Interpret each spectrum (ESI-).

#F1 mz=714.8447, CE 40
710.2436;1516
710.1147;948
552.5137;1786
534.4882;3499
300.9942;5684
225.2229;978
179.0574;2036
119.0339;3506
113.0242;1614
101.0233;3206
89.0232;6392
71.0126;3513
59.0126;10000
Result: No confident formula. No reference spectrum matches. The spectrum may be mixed. Retention 7.5 min.

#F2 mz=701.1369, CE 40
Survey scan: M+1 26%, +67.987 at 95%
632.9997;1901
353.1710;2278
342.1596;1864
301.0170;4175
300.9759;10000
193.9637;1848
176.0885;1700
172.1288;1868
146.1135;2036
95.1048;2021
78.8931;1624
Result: Candidate ion formulas, none certain: C40H24F3N2O5S- 0.13. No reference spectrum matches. Retention 7.6 min.

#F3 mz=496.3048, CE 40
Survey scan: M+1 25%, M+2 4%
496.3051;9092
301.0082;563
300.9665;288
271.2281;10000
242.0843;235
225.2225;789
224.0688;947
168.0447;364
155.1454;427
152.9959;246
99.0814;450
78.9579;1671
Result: Candidate ion formulas, none certain: C23H47NO8P- 0.90. Assuming C23H47NO8P-: fragments: 224.0688 C7H15NO5P-, 99.0814 C6H11O-, 78.9579 O3P-. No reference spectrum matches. Retention 7.6 min.

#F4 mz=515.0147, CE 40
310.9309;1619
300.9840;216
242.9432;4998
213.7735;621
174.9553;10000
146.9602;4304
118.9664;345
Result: Likely inorganic or metal-containing ion. Confidence 0.80. The spectrum may be mixed. Retention 7.6 min.

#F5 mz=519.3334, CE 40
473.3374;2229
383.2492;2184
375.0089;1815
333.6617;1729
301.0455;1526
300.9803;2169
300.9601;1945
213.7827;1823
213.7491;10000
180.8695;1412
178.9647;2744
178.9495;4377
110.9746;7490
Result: Best ion formula, uncertain: C30H47O7-. This ion alone may not settle the call. Much of the strong signal is not assigned to this ion. The spectrum may be mixed. Retention 7.7 min.

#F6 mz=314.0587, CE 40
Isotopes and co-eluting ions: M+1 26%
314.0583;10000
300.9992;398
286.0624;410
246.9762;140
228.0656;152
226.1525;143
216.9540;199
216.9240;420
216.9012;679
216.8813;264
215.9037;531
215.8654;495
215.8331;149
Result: Likely inorganic or metal-containing ion. Confidence 0.65. Retention 8.0 min.

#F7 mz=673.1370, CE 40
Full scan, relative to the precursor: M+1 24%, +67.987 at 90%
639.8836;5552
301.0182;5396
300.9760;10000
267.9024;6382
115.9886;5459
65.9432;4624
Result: Likely inorganic or metal-containing ion. Confidence 0.65. Retention 8.2 min.

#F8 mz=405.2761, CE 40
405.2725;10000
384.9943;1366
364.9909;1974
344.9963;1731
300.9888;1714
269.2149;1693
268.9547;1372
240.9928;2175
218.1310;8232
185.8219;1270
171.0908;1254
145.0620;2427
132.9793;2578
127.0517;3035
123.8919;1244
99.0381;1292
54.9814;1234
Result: Best ion formula, uncertain: C23H37N2O4-. This scan alone may not settle the call. The spectrum may be mixed. Retention 8.3 min.

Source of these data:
Sample origin: Triticum aestivum
MS platform: Thermo Q Exactive HF-X Orbitrap
This injection: material: grain; extract: 80% methanol; strain: Zhengmai 7698; method: negative polarity, C18; cultivar: ZM7698; sample source: wheat grains
Dataset: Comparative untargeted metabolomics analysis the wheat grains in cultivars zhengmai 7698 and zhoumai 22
